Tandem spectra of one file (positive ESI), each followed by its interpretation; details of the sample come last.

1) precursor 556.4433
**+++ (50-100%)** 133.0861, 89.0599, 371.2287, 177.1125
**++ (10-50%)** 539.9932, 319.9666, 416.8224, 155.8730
Likely Octaethylene glycol monododecyl ether, CCCCCCCCCCCCOCCOCCOCCOCCOCCOCCOCCOCCO or a close isomer (C28H58O9, [M+NH4]+). Class: Organooxygen compounds. Estimated probability 0.74.
Chance of each structure for C28H58O9 [M+NH4]+: Octaethylene glycol monododecyl ether, CCCCCCCCCCCCOCCOCCOCCOCCOCCOCCOCCOCCO 0.74; not listed 0.26
Annotated peaks: 371.2287 = C16H35O9+; 177.1125 = C8H17O4+; 133.0861 = C6H13O3+; 89.0599 = C4H9O2+

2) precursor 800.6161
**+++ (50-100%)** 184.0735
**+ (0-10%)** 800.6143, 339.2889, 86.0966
Ion formula probably C45H87NO8P+. Class: Glycerophospholipids. Estimated probability 0.87.
Annotated peaks: 800.6143 = C45H87NO8P+ precursor; 184.0735 = C5H15NO4P+

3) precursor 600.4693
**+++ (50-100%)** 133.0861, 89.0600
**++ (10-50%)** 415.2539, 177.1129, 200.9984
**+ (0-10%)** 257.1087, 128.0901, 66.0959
Likely Polidocanol, CCCCCCCCCCCCOCCOCCOCCOCCOCCOCCOCCOCCOCCO or a close isomer (C30H62O10, [M+NH4]+). Class: Organooxygen compounds. Estimated probability 0.71.
Chance of each structure for C30H62O10 [M+NH4]+: Polidocanol, CCCCCCCCCCCCOCCOCCOCCOCCOCCOCCOCCOCCOCCO 0.71; not listed 0.29
Annotated peaks: 415.2539 = C18H39O10+; 177.1129 = C8H17O4+; 133.0861 = C6H13O3+; 89.0600 = C4H9O2+

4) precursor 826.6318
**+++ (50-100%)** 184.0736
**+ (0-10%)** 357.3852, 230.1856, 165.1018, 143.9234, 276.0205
Ion formula probably C47H89NO8P+. Class: Glycerophospholipids. Estimated probability 0.83.
Annotated peaks: 184.0736 = C5H15NO4P+

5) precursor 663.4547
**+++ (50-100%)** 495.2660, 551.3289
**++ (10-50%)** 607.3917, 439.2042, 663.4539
[M+H]+ of C42H63O4P, probably Tris(2,4-di-tert-butylphenyl)phosphate, CC(C)(C)c1ccc(OP(=O)(Oc2ccc(C(C)(C)C)cc2C(C)(C)C)Oc2ccc(C(C)(C)C)cc2C(C)(C)C)c(C(C)(C)C)c1. Class: Organic phosphoric acids and derivatives. Estimated probability 0.80.
Chance of each structure for C42H63O4P [M+H]+: Tris(2,4-di-tert-butylphenyl)phosphate, CC(C)(C)c1ccc(OP(=O)(Oc2ccc(C(C)(C)C)cc2C(C)(C)C)Oc2ccc(C(C)(C)C)cc2C(C)(C)C)c(C(C)(C)C)c1 0.80; tris(3,5-ditert-butylphenyl) phosphate, CC(C)(C)c1cc(OP(=O)(Oc2cc(C(C)(C)C)cc(C(C)(C)C)c2)Oc2cc(C(C)(C)C)cc(C(C)(C)C)c2)cc(C(C)(C)C)c1 0.04; not listed 0.16
Annotated peaks: 663.4539 = C42H64O4P+ precursor; 607.3917 = C38H56O4P+; 551.3289 = C34H48O4P+; 495.2660 = C30H40O4P+; 439.2042 = C26H32O4P+

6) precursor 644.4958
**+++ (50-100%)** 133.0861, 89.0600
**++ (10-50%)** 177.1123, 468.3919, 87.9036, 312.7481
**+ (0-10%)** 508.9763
[M+NH4]+ of C32H66O11; a weak lead is CCCCCCCCCCCCOCCOCCOCCOCCOCCOCCOCCOCCOCCOCCO or something close to it. Class: Organooxygen compounds. Estimated probability 0.61.
Chance of each structure for C32H66O11 [M+NH4]+: CCCCCCCCCCCCOCCOCCOCCOCCOCCOCCOCCOCCOCCOCCO 0.61; not listed 0.39
Annotated peaks: 177.1123 = C8H17O4+; 133.0861 = C6H13O3+; 89.0600 = C4H9O2+

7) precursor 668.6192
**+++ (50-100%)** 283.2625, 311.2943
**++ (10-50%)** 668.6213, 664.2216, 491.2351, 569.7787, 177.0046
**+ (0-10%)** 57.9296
Ion formula probably C41H82NO5+. Estimated probability 0.79.
Annotated peaks: 668.6213 = C41H82NO5+ precursor; 311.2943 = C20H39O2+; 283.2625 = C18H35O2+

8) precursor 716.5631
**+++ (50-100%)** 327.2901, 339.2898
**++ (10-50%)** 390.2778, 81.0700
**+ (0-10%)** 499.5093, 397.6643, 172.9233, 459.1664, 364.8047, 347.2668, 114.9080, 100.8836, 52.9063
Ion formula probably C40H79NO7P+. A better scan would help confirm this. Estimated probability 0.82.
Annotated peaks: 499.5093 = C32H67O3+; 339.2898 = C21H39O3+; 327.2901 = C20H39O3+; 81.0700 = C6H9+

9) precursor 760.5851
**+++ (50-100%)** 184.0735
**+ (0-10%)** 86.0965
Likely formula C42H82NO8P ([M+H]+, ion C42H83NO8P+). Class: Glycerophospholipids. Estimated probability 0.95.
Annotated peaks: 184.0735 = C5H15NO4P+

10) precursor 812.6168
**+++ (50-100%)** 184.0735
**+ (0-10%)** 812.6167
Likely formula C46H86NO8P ([M+H]+, ion C46H87NO8P+). Class: Glycerophospholipids. Estimated probability 0.89.
Annotated peaks: 812.6167 = C46H87NO8P+ precursor; 184.0735 = C5H15NO4P+

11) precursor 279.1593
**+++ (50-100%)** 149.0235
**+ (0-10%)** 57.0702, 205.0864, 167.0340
Likely formula C16H22O4 ([M+H]+, ion C16H23O4+). Class: Benzene and substituted derivatives. Estimated probability 0.85.
Chance of each structure for C16H22O4 [M+H]+: Dibutyl phthalate, CCCCOC(=O)c1ccccc1C(=O)OCCCC 0.47; Octyl hydrogen phthalate, CCCCCCCCOC(=O)c1ccccc1C(=O)O 0.09; Diisobutyl phthalate, CC(C)COC(=O)c1ccccc1C(=O)OCC(C)C 0.07; Butyl isobutyl phthalate, CCCCOC(=O)c1ccccc1C(=O)OCC(C)C 0.06; not listed 0.31
Annotated peaks: 149.0235 = C8H5O3+

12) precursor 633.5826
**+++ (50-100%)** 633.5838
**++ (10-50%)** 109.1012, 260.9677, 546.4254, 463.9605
Ion formula probably C41H77O4+. A better scan would help confirm this.

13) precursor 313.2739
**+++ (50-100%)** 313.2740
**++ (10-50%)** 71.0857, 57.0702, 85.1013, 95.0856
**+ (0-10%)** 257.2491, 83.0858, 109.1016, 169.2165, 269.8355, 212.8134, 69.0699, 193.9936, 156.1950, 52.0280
Probably MG 16:0, C19H38O4, as [M+H-H2O]+. Estimated probability 0.78.
Annotated peaks: 313.2740 = C19H37O3+ precursor; 257.2491 = C16H33O2+; 109.1016 = C8H13+; 95.0856 = C7H11+; 85.1013 = C6H13+; 83.0858 = C6H11+; 71.0857 = C5H11+; 69.0699 = C5H9+; 57.0702 = C4H9+

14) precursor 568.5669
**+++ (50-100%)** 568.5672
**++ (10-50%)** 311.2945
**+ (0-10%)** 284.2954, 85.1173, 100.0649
Likely formula C36H73NO3 ([M+H]+, ion C36H74NO3+). Class: Fatty Acyls. Estimated probability 0.71.
Annotated peaks: 568.5672 = C36H74NO3+ precursor; 311.2945 = C20H39O2+; 284.2954 = C18H38NO+

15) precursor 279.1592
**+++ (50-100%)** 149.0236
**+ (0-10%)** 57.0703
Likely formula C16H22O4 ([M+H]+, ion C16H23O4+). Class: Benzene and substituted derivatives. Estimated probability 0.85.
Chance of each structure for C16H22O4 [M+H]+: Diisobutyl phthalate, CC(C)COC(=O)c1ccccc1C(=O)OCC(C)C 0.30; Dibutyl phthalate, CCCCOC(=O)c1ccccc1C(=O)OCCCC 0.09; Octyl hydrogen phthalate, CCCCCCCCOC(=O)c1ccccc1C(=O)O 0.07; not listed 0.54
Annotated peaks: 149.0236 = C8H5O3+

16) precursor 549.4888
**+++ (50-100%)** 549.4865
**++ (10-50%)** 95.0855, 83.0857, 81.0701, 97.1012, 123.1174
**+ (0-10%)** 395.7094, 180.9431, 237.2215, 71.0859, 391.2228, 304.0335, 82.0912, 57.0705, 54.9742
Ion formula probably C35H65O4+. Estimated probability 0.74.
Annotated peaks: 549.4865 = C35H65O4+ precursor; 237.2215 = C16H29O+; 123.1174 = C9H15+; 97.1012 = C7H13+; 95.0855 = C7H11+; 83.0857 = C6H11+; 81.0701 = C6H9+; 71.0859 = C5H11+; 57.0705 = C4H9+

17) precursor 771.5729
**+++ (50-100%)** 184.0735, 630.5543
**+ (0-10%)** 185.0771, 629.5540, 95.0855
Composition C43H81NO8P+; not identified further. Class: Glycerophospholipids. The selected precursor is its M+1 isotope peak. Estimated probability 0.97.

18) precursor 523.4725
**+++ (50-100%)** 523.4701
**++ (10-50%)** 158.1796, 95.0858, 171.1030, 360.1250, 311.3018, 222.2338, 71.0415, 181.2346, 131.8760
Composition C33H63O4+; not identified further. A better scan would help confirm this.

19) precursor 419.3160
**+++ (50-100%)** 71.0858, 149.0234, 85.1014
**++ (10-50%)** 57.0702
**+ (0-10%)** 207.0993, 163.1630, 155.0107, 218.0157, 337.1407, 127.1483, 83.0087
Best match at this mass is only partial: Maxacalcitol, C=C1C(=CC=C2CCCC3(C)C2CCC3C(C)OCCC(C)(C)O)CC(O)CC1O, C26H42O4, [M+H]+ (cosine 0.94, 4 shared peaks). Tentative formulas, best first: C26H43O4+ (72% of fragment height). Assuming C26H43O4+: fragments: 149.0234 C8H5O3+, 127.1483 C9H19+, 85.1014 C6H13+, 71.0858 C5H11+, 57.0702 C4H9+.

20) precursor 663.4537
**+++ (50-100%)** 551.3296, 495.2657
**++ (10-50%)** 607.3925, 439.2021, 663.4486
[M+H]+ of C42H63O4P, probably Tris(2,4-di-tert-butylphenyl)phosphate, CC(C)(C)c1ccc(OP(=O)(Oc2ccc(C(C)(C)C)cc2C(C)(C)C)Oc2ccc(C(C)(C)C)cc2C(C)(C)C)c(C(C)(C)C)c1. Class: Organic phosphoric acids and derivatives. Estimated probability 0.80.
Chance of each structure for C42H63O4P [M+H]+: Tris(2,4-di-tert-butylphenyl)phosphate, CC(C)(C)c1ccc(OP(=O)(Oc2ccc(C(C)(C)C)cc2C(C)(C)C)Oc2ccc(C(C)(C)C)cc2C(C)(C)C)c(C(C)(C)C)c1 0.80; tris(3,5-ditert-butylphenyl) phosphate, CC(C)(C)c1cc(OP(=O)(Oc2cc(C(C)(C)C)cc(C(C)(C)C)c2)Oc2cc(C(C)(C)C)cc(C(C)(C)C)c2)cc(C(C)(C)C)c1 0.04; not listed 0.16
Annotated peaks: 663.4486 = C42H64O4P+ precursor; 607.3925 = C38H56O4P+; 551.3296 = C34H48O4P+; 495.2657 = C30H40O4P+; 439.2021 = C26H32O4P+

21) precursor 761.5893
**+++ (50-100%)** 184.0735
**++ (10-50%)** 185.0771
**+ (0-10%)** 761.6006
Probably PC 34:1, C42H82NO8P, as [M+H]+. The selected precursor is its M+1 isotope peak. Estimated probability 0.88.

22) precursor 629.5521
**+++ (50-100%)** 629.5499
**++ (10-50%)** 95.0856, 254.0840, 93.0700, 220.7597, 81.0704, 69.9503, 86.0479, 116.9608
Ion formula probably C41H73O4+.

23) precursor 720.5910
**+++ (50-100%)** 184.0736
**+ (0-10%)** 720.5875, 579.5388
Probably PC O-32:0, C40H82NO7P, as [M+H]+. Estimated probability 0.86.
Annotated peaks: 720.5875 = C40H83NO7P+ precursor; 184.0736 = C5H15NO4P+

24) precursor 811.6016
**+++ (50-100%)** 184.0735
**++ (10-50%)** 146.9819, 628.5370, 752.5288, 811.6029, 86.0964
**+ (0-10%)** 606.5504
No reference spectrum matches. Formula: undetermined. Mass differences fit C3H9N to 752.5288. Low-mass fragments fit 86.0964 C5H12N+.

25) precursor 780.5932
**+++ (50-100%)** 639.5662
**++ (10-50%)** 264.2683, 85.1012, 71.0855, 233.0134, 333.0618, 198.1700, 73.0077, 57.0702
Likely formula C45H82NO7P ([M+H]+, ion C45H83NO7P+). Class: Glycerophospholipids. Estimated probability 0.74.
Annotated peaks: 264.2683 = C18H34N+; 85.1012 = C6H13+; 71.0855 = C5H11+; 57.0702 = C4H9+

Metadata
Sample origin: Homo sapiens
Instrument: Thermo Q Exactive Orbitrap
Study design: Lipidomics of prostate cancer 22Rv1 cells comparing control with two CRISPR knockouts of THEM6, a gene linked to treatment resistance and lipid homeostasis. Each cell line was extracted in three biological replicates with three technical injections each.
Extract: butanol-methanol 1:1
Genotype: wild type control
Strain: 22Rv1
Material: prostate cancer cells
Sample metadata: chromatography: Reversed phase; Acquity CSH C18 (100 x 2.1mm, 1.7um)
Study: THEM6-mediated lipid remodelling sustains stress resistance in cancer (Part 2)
